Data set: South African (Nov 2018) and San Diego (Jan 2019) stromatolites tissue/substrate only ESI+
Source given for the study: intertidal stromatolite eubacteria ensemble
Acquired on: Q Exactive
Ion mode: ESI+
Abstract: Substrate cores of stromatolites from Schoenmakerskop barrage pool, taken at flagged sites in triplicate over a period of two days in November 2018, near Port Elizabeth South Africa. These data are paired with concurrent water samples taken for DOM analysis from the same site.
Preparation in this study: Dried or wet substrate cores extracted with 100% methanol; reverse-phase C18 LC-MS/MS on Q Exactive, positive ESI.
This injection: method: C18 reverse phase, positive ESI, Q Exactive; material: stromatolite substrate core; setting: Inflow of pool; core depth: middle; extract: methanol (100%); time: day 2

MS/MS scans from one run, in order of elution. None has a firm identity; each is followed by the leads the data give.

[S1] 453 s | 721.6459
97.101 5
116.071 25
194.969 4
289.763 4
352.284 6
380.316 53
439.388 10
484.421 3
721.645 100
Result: Small ions: 116.071 C5H10NO2+, 97.101 C7H13+. Ranked ion formulas (unconfirmed): C44H85N2O5+, score 0.40.

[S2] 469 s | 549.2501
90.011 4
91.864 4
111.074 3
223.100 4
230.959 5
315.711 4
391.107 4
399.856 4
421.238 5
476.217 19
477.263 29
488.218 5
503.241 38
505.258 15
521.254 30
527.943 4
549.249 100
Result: Mass differences fit CO to 521.254, CO2 to 505.258.

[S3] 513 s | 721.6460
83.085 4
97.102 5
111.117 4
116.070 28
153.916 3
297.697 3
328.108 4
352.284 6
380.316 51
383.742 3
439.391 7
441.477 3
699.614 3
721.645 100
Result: Small ions: 116.070 C5H10NO2+, 111.117 C8H15+, 97.102 C7H13+, 83.085 C6H11+. Ranked ion formulas (unconfirmed): C44H85N2O5+, score 0.46.

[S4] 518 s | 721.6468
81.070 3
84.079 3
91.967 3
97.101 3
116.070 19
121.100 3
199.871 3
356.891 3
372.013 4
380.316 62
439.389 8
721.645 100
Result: Small ions: 121.100 C9H13+, 116.070 C5H10NO2+, 81.070 C6H9+. Ranked ion formulas (unconfirmed): C44H85N2O5+, score 0.34.

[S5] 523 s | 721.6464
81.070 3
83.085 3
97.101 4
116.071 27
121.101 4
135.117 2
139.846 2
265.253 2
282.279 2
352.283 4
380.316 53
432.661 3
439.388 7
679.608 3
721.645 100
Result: Small ions: 121.101 C9H13+, 116.071 C5H10NO2+, 97.101 C7H13+, 81.070 C6H9+. Ranked ion formulas (unconfirmed): C44H85N2O5+, score 0.32.

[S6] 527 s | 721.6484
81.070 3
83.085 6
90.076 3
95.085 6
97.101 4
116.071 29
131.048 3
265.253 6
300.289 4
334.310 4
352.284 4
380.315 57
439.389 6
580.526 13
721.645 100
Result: Small ions: 116.071 C5H10NO2+, 97.101 C7H13+, 95.085 C7H11+, 83.085 C6H11+, 81.070 C6H9+.

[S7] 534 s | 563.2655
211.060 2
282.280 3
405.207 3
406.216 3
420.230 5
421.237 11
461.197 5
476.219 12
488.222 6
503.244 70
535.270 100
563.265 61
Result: Ion formula probably C34H35N4O4+.
Structure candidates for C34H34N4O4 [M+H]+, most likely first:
  C=CC1=C(C)c2cc3[nH]c(cc4nc(cc5[nH]c(cc1n2)c(C)c5CCC(=O)O)C(CCOC=O)=C4C)c(C)c3C=C 20%
  not listed 80%
Fragment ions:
  461.197 = C29H25N4O2+
  476.219 = C30H28N4O2+•
  488.222 = C33H30NO3+
  503.244 = C32H31N4O2+
  535.270 = C33H35N4O3+
  563.265 = precursor

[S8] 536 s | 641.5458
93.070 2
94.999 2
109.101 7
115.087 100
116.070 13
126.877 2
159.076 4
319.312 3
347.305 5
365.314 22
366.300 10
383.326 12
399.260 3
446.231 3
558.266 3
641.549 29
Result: Likely formula C37H72N2O6 ([M+H]+, ion C37H73N2O6+).
Structure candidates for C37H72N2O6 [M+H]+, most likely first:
  CC(C)CCCCCCCCCCCC(CC(=O)NC(CCCN)C(=O)O)OC(=O)CC(O)CCCCCCCCCC(C)C (in silico) 12%
  CC(C)CCCCCCCCCCCC(O)CC(=O)NC(CCCN)C(=O)OC(CCCCCCCCCC(C)C)CC(=O)O (in silico) 4%
  not listed 84%
Fragment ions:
  109.101 = C8H13+
  115.087 = C5H11N2O+
  116.070 = C5H10NO2+
  159.076 = C6H11N2O3+
  347.305 = C22H39N2O+
  365.314 = C22H41N2O2+
  366.300 = C22H40NO3+
  383.326 = C22H43N2O3+
  641.549 = precursor

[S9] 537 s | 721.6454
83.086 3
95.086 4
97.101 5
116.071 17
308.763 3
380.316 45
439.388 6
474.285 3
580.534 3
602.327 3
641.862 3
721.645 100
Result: Small ions: 116.071 C5H10NO2+, 97.101 C7H13+, 95.086 C7H11+, 83.086 C6H11+. Ranked ion formulas (unconfirmed): C44H85N2O5+, score 0.47.

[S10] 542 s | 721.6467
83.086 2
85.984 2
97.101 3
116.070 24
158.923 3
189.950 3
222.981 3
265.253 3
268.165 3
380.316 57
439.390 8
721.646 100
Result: Small ions: 116.070 C5H10NO2+, 97.101 C7H13+. Ranked ion formulas (unconfirmed): C44H85N2O5+, score 0.23.

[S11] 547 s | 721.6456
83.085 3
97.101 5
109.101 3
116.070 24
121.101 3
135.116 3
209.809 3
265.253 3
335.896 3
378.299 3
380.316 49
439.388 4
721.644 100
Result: Small ions: 135.116 C10H15+, 121.101 C9H13+, 116.070 C5H10NO2+, 109.101 C8H13+, 97.101 C7H13+, 83.085 C6H11+. Ranked ion formulas (unconfirmed): C44H85N2O5+, score 0.43.

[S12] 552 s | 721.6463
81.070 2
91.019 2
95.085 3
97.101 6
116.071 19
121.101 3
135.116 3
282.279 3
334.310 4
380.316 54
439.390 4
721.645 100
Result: Small ions: 135.116 C10H15+, 116.071 C5H10NO2+, 97.101 C7H13+, 95.085 C7H11+. Ranked ion formulas (unconfirmed): C44H85N2O5+, score 0.48.

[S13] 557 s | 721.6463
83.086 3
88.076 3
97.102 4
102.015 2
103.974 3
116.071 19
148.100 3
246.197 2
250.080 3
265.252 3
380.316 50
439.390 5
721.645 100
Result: Small ions: 116.071 C5H10NO2+, 97.102 C7H13+, 88.076 C4H10NO+, 83.086 C6H11+. Ranked ion formulas (unconfirmed): C44H85N2O5+, score 0.28.

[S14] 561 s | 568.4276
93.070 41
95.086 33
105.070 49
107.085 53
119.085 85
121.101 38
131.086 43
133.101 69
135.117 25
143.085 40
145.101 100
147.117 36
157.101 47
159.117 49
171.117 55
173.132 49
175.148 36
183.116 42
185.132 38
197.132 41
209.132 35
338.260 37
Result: Small ions: 173.132 C13H17+, 171.117 C13H15+, 159.117 C12H15+, 157.101 C12H13+, 147.117 C11H15+, 145.101 C11H13+, 143.085 C11H11+, 135.117 C10H15+, 133.101 C10H13+, 131.086 C10H11+, 121.101 C9H13+, 119.085 C9H11+, 107.085 C8H11+, 105.070 C8H9+, 95.086 C7H11+, 93.070 C7H9+. Ranked ion formulas (unconfirmed): C36H59NO2P+, score 0.14.

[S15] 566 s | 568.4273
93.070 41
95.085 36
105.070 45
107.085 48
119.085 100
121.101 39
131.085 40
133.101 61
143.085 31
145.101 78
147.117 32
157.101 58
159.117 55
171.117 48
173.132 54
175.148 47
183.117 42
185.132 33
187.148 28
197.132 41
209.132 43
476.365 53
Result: Small ions: 173.132 C13H17+, 171.117 C13H15+, 159.117 C12H15+, 157.101 C12H13+, 147.117 C11H15+, 145.101 C11H13+, 143.085 C11H11+, 133.101 C10H13+, 131.085 C10H11+, 121.101 C9H13+, 119.085 C9H11+, 107.085 C8H11+, 105.070 C8H9+, 95.085 C7H11+, 93.070 C7H9+. Ranked ion formulas (unconfirmed): C36H59NO2P+, score 0.12.

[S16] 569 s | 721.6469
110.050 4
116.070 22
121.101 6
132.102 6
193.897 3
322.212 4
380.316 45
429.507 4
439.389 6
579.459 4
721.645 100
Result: Small ions: 132.102 C6H14NO2+, 121.101 C9H13+, 116.070 C5H10NO2+. Ranked ion formulas (unconfirmed): C44H85N2O5+, score 0.19.

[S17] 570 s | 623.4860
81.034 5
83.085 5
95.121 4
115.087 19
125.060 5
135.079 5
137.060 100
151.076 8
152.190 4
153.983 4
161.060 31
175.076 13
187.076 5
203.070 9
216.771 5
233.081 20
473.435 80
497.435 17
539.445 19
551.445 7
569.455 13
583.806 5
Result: Likely formula C37H66O7 ([M+H]+, ion C37H67O7+).
Fragment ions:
  81.034 = C5H5O+
  83.085 = C6H11+
  125.060 = C7H9O2+
  135.079 = C9H11O+
  137.060 = C8H9O2+
  151.076 = C9H11O2+
  161.060 = C10H9O2+
  175.076 = C11H11O2+
  187.076 = C12H11O2+
  203.070 = C12H11O3+
  233.081 = C13H13O4+
  473.435 = C32H57O2+
  497.435 = C34H57O2+
  539.445 = C36H59O3+
  551.445 = C37H59O3+
  569.455 = C37H61O4+

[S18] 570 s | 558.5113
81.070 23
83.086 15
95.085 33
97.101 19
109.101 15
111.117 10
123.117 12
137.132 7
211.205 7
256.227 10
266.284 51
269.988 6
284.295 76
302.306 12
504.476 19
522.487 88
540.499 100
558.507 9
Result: Likely the lipid Cer 33:0;O4 (C33H67NO5, [M+H]+).
Fragment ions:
  81.070 = C6H9+
  83.086 = C6H11+
  95.085 = C7H11+
  97.101 = C7H13+
  109.101 = C8H13+
  111.117 = C8H15+
  123.117 = C9H15+
  137.132 = C10H17+
  211.205 = C14H27O+
  256.227 = C15H30NO2+
  266.284 = C18H36N+
  284.295 = C18H38NO+
  302.306 = C18H40NO2+
  504.476 = C33H62NO2+
  522.487 = C33H64NO3+
  540.499 = C33H66NO4+
  558.507 = precursor

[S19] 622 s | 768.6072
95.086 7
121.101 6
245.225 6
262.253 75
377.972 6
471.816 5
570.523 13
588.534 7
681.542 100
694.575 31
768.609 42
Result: Small ions: 121.101 C9H13+, 95.086 C7H11+.

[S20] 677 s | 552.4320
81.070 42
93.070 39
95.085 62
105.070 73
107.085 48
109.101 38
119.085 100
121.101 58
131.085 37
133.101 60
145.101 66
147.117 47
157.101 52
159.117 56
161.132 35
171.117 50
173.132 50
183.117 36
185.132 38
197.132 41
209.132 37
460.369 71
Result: Small ions: 173.132 C13H17+, 171.117 C13H15+, 161.132 C12H17+, 159.117 C12H15+, 157.101 C12H13+, 147.117 C11H15+, 145.101 C11H13+, 133.101 C10H13+, 131.085 C10H11+, 121.101 C9H13+, 119.085 C9H11+, 109.101 C8H13+, 107.085 C8H11+, 105.070 C8H9+, 95.085 C7H11+, 93.070 C7H9+, 81.070 C6H9+.

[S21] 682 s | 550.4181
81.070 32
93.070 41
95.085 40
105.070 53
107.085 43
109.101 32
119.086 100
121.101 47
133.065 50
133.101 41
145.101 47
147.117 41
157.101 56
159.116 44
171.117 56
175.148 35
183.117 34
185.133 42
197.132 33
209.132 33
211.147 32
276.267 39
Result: Small ions: 171.117 C13H15+, 159.116 C12H15+, 157.101 C12H13+, 147.117 C11H15+, 145.101 C11H13+, 133.101 C10H13+, 121.101 C9H13+, 119.086 C9H11+, 109.101 C8H13+, 107.085 C8H11+, 105.070 C8H9+, 95.085 C7H11+, 93.070 C7H9+, 81.070 C6H9+.

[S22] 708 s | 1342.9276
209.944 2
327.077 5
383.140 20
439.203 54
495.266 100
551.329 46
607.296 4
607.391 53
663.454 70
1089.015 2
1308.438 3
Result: [2M+NH4]+ of C42H63O4P, probably Tris(2,4-di-tert-butylphenyl)phosphate, CC(C)(C)c1ccc(OP(=O)(Oc2ccc(C(C)(C)C)cc2C(C)(C)C)Oc2ccc(C(C)(C)C)cc2C(C)(C)C)c(C(C)(C)C)c1. This ion alone may not settle the call.
Fragment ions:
  327.077 = C18H16O4P+
